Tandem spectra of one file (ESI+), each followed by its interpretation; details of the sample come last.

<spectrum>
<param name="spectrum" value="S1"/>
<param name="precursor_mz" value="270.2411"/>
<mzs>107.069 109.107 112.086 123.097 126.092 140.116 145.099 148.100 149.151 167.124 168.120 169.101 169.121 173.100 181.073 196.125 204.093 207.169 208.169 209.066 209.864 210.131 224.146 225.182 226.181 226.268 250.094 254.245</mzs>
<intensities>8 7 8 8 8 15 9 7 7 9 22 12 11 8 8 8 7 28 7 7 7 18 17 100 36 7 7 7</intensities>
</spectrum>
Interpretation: Precursor loses C2H7N to 225.182. Formula: undetermined. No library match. RT 19.8 min.

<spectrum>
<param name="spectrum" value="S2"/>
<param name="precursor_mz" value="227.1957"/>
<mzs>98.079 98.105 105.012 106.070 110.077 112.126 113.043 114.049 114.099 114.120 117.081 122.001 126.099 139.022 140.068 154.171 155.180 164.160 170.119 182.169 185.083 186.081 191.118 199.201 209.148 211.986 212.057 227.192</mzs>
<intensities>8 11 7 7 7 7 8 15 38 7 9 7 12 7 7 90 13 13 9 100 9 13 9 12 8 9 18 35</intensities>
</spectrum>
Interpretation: Precursor loses CO to 199.201. Formula: undetermined. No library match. RT 9.7 min.

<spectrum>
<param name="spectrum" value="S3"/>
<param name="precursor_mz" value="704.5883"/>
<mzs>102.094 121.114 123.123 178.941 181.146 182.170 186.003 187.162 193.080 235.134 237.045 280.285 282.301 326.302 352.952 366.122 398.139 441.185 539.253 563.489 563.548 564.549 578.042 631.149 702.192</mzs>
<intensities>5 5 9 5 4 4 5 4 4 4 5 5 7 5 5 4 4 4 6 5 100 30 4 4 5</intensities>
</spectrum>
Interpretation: Best ion formula, uncertain: C43H78NO6+. This spectrum alone may not be enough to confirm it. (p = 0.66). RT 14.4 min.
Candidates for C43H74O6 [M+NH4]+, with the chance of each: 0.19 CCCCCCCCCCCCCCCC(=O)OCC(COC(=O)CCCCCCCCCCCCCCC)OC(=O)Cc1ccccc1 | 0.05 CCCCCCCCCCCCCCCC(=O)OCC(COC(=O)Cc1ccccc1)OC(=O)CCCCCCCCCCCCCCC (in silico) | 0.76 other
Fragment ions: 563.548 C41H71+ (loss of C2H7NO6) | 326.302 C20H40NO2+ | 235.134 C14H19O3+ | 186.003 C6H4NO6+

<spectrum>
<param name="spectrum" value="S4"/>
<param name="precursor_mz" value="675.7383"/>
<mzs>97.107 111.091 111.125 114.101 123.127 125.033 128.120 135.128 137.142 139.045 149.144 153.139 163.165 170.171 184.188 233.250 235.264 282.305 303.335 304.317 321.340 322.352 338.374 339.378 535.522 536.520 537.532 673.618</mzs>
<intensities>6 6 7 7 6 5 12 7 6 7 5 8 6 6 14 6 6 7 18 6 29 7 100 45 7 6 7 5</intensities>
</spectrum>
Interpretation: The ion at 338.374 would be the monomer if this is a proton-bound dimer. Fragments with one fitting formula: 153.139 C9H17N2+, 114.101 C5H12N3+. Formula: undetermined. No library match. RT 19.6 min.

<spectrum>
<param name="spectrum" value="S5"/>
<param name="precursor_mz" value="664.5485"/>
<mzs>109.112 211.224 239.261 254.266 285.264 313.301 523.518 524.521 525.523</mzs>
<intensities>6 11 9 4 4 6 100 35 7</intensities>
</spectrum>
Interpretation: Formula candidates: C40H74NO6+ (score 0.22, explains 56%). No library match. RT 12.1 min.

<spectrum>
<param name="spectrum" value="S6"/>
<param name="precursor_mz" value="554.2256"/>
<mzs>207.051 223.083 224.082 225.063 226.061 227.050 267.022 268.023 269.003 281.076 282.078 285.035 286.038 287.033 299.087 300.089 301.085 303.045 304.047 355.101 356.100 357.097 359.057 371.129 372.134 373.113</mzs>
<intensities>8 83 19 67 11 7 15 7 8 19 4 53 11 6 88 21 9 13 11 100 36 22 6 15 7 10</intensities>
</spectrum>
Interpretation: Formula candidates: C26H36NO12+ (score 0.19, explains 95%). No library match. RT 12.0 min.

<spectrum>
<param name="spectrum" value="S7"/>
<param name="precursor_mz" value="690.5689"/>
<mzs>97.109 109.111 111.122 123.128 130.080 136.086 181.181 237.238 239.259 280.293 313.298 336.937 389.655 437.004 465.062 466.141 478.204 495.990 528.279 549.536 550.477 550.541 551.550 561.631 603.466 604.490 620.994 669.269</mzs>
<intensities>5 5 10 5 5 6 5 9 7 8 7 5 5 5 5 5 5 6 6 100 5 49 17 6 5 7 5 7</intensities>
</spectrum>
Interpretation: Formula candidates: C42H76NO6+ (score 0.21, explains 49%). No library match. RT 14.8 min.

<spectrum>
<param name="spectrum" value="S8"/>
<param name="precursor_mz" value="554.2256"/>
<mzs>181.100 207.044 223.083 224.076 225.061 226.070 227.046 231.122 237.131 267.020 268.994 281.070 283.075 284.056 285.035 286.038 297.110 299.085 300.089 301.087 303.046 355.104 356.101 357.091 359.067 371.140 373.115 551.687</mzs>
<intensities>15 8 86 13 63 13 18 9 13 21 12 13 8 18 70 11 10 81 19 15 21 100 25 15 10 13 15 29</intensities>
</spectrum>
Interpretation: Formula candidates: C26H36NO12+ (score 0.17, explains 91%). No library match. RT 20.0 min.

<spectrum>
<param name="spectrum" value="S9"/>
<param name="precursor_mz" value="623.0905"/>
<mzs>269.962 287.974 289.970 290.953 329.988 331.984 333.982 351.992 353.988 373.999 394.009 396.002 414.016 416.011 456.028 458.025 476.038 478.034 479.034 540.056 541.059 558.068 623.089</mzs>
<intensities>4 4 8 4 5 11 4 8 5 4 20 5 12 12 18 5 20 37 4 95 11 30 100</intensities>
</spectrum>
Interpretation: Formula candidates: C18H29N2O18P2+ (score 0.09, explains 100%). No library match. RT 7.9 min.

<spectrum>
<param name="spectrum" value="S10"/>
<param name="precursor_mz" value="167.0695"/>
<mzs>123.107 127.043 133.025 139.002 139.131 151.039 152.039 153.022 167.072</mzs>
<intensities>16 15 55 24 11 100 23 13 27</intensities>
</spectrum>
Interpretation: Likely formula C9H10O3 ([M+H]+, ion C9H11O3+). Much of the strong signal is not assigned to this ion. RT 18.3 min.

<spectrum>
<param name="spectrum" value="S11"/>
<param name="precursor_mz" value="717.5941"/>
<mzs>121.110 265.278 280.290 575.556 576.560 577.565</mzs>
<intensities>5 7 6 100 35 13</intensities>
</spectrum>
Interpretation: A weak lead: PE-Cer 38:1;O2, C40H81N2O6P, [M+H]+. (p = 0.57). RT 20.5 min.

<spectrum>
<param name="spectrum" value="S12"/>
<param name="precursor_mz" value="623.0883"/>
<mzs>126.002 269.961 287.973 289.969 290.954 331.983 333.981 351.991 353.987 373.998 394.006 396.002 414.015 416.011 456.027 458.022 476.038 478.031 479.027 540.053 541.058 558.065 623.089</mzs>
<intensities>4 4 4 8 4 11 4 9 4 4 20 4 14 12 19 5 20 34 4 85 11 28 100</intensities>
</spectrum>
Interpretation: Formula candidates: C18H29N2O18P2+ (score 0.17, explains 100%). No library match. RT 17.6 min.

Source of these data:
Organism listed for the study: Colostethus panamansis
Instrument: maXis
Setting: dorsal skin
Extract: ethyl acetate
Medium: R2A broth
Dataset: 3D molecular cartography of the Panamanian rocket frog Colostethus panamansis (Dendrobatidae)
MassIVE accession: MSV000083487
